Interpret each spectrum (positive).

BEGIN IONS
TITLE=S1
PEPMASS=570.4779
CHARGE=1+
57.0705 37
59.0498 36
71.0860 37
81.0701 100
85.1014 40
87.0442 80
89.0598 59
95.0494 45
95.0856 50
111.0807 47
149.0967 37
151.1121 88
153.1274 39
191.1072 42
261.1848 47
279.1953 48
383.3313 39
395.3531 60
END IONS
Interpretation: Fragments with one fitting formula: 151.1121 C10H15O+, 149.0967 C10H13O+, 111.0807 C7H11O+, 95.0856 C7H11+, 95.0494 C6H7O+, 89.0598 C4H9O2+, 87.0442 C4H7O2+, 85.1014 C6H13+, 81.0701 C6H9+, 71.0860 C5H11+, 59.0498 C3H7O+, 57.0705 C4H9+. It comes off at 357 s.

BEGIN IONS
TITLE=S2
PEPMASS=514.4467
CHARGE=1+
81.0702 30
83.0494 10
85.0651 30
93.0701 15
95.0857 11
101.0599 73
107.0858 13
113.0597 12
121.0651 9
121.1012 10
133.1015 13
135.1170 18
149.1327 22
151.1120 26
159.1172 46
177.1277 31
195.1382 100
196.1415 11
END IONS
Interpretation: Ranked ion formulas (unconfirmed): C30H60NO5+ (score 0.85, explains 96%). Under C30H60NO5+: peaks explained: 195.1382 C12H19O2+, 177.1277 C12H17O+, 159.1172 C12H15+, 151.1120 C10H15O+, 149.1327 C11H17+, 135.1170 C10H15+, 133.1015 C10H13+, 121.1012 C9H13+, 121.0651 C8H9O+, 113.0597 C6H9O2+, 107.0858 C8H11+, 101.0599 C5H9O2+, 95.0857 C7H11+, 93.0701 C7H9+, 85.0651 C5H9O+, 83.0494 C5H7O+, 81.0702 C6H9+. It comes off at 358 s.

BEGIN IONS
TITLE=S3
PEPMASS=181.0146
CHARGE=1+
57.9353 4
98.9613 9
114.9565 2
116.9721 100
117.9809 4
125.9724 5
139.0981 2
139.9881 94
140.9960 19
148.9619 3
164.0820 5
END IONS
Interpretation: Likely inorganic or metal-containing ion. Estimated probability 0.80. It comes off at 359 s.

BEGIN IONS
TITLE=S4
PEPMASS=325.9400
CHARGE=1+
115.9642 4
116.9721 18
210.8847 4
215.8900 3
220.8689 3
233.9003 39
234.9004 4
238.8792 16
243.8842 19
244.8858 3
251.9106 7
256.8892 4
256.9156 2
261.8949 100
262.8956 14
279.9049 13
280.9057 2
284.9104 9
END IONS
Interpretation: Likely inorganic or metal-containing ion. Estimated probability 0.80. It comes off at 362 s.

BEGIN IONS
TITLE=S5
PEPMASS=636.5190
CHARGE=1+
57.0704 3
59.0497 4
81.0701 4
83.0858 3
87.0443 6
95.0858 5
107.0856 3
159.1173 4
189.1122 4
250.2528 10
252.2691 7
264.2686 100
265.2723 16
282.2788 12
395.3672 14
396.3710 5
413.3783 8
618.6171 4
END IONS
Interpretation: Ion formula probably C38H70NO6+. Estimated probability 0.51. It comes off at 362 s.
Ranked candidates for C38H69NO6 [M+H]+: 0.10 CCCCCCCCCCCCCC=CC(O)C(CO)NC(=O)CCCCCCC1C(O)CC(=O)C1C=CC(O)CCCCC | 0.90 something else
Annotated peaks: 81.0701: C6H9+ | 87.0443: C4H7O2+ | 95.0858: C7H11+ | 159.1173: C12H15+ | 189.1122: C9H17O4+ | 250.2528: C17H32N+ | 252.2691: C17H34N+ | 264.2686: C18H34N+ | 282.2788: C18H36NO+ | 413.3783: C29H49O+

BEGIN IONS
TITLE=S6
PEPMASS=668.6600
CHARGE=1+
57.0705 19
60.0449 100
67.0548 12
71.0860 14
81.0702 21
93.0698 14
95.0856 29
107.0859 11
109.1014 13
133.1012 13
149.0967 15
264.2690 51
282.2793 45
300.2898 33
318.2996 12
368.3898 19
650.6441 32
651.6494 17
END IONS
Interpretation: Tentatively the lipid Cer 42:0;O3 (C42H85NO4, [M+H]+). Estimated probability 0.70. It comes off at 362 s.
Annotated peaks: 57.0705: C4H9+ | 60.0449: C2H6NO+ | 67.0548: C5H7+ | 71.0860: C5H11+ | 81.0702: C6H9+ | 93.0698: C7H9+ | 95.0856: C7H11+ | 107.0859: C8H11+ | 109.1014: C8H13+ | 133.1012: C10H13+ | 149.0967: C10H13O+ | 264.2690: C18H34N+ | 282.2793: C18H36NO+ | 300.2898: C18H38NO2+ | 318.2996: C18H40NO3+ | 368.3898: C24H50NO+ | 650.6441: C42H84NO3+ (loss of H2O)

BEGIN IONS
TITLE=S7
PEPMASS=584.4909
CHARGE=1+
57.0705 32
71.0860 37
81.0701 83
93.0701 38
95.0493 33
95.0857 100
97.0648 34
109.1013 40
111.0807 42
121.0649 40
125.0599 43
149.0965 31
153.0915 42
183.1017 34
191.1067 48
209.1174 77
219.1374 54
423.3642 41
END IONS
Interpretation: Ranked ion formulas (unconfirmed): C34H66NO6+ (score 0.86, explains 95%). Top candidate: [M+H]+ of C34H65NO6. Under C34H66NO6+: main product ions: 219.1374 C14H19O2+, 209.1174 C12H17O3+, 191.1067 C12H15O2+, 183.1017 C10H15O3+, 153.0915 C9H13O2+, 149.0965 C10H13O+, 125.0599 C7H9O2+, 121.0649 C8H9O+, 111.0807 C7H11O+, 109.1013 C8H13+, 97.0648 C6H9O+, 95.0857 C7H11+, 95.0493 C6H7O+, 93.0701 C7H9+, 81.0701 C6H9+, 71.0860 C5H11+, 57.0705 C4H9+. It comes off at 363 s.

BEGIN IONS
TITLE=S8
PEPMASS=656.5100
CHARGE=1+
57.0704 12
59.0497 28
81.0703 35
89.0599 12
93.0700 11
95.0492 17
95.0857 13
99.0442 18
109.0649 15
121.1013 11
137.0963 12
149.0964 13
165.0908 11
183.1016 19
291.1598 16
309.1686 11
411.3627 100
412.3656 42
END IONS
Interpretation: Ion formula C37H70NO8+; adduct and structure open. A better scan would help confirm this. Estimated probability 0.94. It comes off at 363 s.
Annotated peaks: 57.0704: C4H9+ | 59.0497: C3H7O+ | 81.0703: C6H9+ | 93.0700: C7H9+ | 95.0492: C6H7O+ | 95.0857: C7H11+ | 99.0442: C5H7O2+ | 109.0649: C7H9O+ | 121.1013: C9H13+ | 137.0963: C9H13O+ | 149.0964: C10H13O+ | 165.0908: C10H13O2+ | 183.1016: C10H15O3+ | 291.1598: C17H23O4+ | 309.1686: C17H25O5+

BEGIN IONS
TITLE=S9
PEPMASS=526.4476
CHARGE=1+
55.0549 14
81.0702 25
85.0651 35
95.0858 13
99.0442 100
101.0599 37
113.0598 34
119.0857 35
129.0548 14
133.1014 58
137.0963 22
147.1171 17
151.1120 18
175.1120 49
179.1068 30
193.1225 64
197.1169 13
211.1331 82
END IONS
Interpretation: Ranked ion formulas (unconfirmed): C31H60NO5+ (score 0.88, explains 100%). Under C31H60NO5+: fragments: 211.1331 C12H19O3+, 197.1169 C11H17O3+, 193.1225 C12H17O2+, 179.1068 C11H15O2+, 175.1120 C12H15O+, 151.1120 C10H15O+, 147.1171 C11H15+, 137.0963 C9H13O+, 133.1014 C10H13+, 129.0548 C6H9O3+, 119.0857 C9H11+, 113.0598 C6H9O2+, 101.0599 C5H9O2+, 99.0442 C5H7O2+, 95.0858 C7H11+, 85.0651 C5H9O+, 81.0702 C6H9+, 55.0549 C4H7+. It comes off at 364 s.

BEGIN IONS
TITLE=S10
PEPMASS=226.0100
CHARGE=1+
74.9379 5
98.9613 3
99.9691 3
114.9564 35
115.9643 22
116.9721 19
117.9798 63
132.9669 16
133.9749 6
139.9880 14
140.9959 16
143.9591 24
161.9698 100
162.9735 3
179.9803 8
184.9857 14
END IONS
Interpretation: Likely inorganic or metal-containing ion. Estimated probability 0.80. It comes off at 364 s.

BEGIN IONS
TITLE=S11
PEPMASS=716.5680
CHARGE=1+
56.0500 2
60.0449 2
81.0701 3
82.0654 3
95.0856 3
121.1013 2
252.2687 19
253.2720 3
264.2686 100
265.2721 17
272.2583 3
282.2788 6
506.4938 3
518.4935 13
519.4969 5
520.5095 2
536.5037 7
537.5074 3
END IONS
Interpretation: Likely the lipid HexCer 34:1;O3 (C40H77NO9, [M+H]+). Estimated probability 0.73. It comes off at 365 s.
Annotated peaks: 252.2687: C17H34N+ | 264.2686: C18H34N+ | 282.2788: C18H36NO+ | 518.4935: C34H64NO2+ (loss of C6H14O7) | 536.5037: C34H66NO3+ (loss of C6H12O6)

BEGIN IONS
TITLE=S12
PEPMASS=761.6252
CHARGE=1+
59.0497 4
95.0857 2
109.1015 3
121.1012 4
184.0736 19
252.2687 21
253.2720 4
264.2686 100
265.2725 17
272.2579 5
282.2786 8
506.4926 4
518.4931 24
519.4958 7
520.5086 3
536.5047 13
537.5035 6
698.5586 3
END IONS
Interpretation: Tentatively the lipid HexCer 36:1;O3 (C42H81NO9, [M+NH4]+). Estimated probability 0.53. It comes off at 365 s.
Annotated peaks: 184.0736: C9H12O4+• | 252.2687: C17H34N+ | 264.2686: C18H34N+ | 272.2579: C16H34NO2+ | 282.2786: C18H36NO+ | 506.4926: C33H64NO2+ | 536.5047: C34H66NO3+

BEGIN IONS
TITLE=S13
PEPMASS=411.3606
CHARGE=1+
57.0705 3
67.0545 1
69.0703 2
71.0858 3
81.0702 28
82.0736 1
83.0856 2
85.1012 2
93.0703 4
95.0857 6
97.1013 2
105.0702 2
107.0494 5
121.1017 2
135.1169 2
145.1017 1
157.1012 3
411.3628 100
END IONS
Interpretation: Likely formula C29H46O ([M+H]+, ion C29H47O+). Class: Steroids and steroid derivatives. Estimated probability 0.78. It comes off at 365 s.
Ranked candidates: 0.32 Stigmasta-3,5-dien-7-one, CCC(CCC(C)C1CCC2C3C(=O)C=C4C=CCCC4(C)C3CCC12C)C(C)C as [M+H]+ | 0.06 CCC(CCC(C)C1CCC2C3C(=O)C=C4CC(O)CCC4(C)C3CCC12C)C(C)C as [M+H-H2O]+ | 0.04 Stigmasta-4,6-dien-3-one, CCC(CCC(C)C1CCC2C3C=CC4=CC(=O)CCC4(C)C3CCC12C)C(C)C as [M+H]+ | 0.58 something else
Annotated peaks: 57.0705: C4H9+ | 67.0545: C5H7+ | 69.0703: C5H9+ | 71.0858: C5H11+ | 81.0702: C6H9+ | 83.0856: C6H11+ | 85.1012: C6H13+ | 93.0703: C7H9+ | 95.0857: C7H11+ | 97.1013: C7H13+ | 105.0702: C8H9+ | 107.0494: C7H7O+ | 121.1017: C9H13+ | 135.1169: C10H15+ | 145.1017: C11H13+ | 157.1012: C12H13+ | 411.3628: C29H47O+ (precursor)

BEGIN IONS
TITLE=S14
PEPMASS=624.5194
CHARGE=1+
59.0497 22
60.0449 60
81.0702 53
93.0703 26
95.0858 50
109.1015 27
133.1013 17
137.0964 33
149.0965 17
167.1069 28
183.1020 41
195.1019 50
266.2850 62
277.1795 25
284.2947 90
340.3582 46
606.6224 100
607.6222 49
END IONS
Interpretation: Ion formula probably C37H70NO6+. Estimated probability 0.63. It comes off at 367 s.
Annotated peaks: 59.0497: C3H7O+ | 60.0449: C2H6NO+ | 81.0702: C6H9+ | 93.0703: C7H9+ | 95.0858: C7H11+ | 109.1015: C8H13+ | 133.1013: C10H13+ | 137.0964: C9H13O+ | 149.0965: C10H13O+ | 167.1069: C10H15O2+ | 183.1020: C10H15O3+ | 195.1019: C11H15O3+ | 266.2850: C18H36N+ | 277.1795: C17H25O3+ | 284.2947: C18H38NO+ | 340.3582: C22H46NO+

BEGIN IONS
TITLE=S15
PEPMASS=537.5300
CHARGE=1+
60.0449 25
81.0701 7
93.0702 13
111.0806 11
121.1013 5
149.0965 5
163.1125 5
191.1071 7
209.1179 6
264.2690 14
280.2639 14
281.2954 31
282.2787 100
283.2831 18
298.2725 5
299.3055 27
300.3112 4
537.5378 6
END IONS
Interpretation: Fragments with one fitting formula: 93.0702 C7H9+, 81.0701 C6H9+, 60.0449 C2H6NO+. It comes off at 369 s.

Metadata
Organism: Homo sapiens
Acquired on: Q Exactive
Extract: ethanol-water (9:1)
Method: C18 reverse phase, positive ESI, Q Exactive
Time: day 3
Material: feces
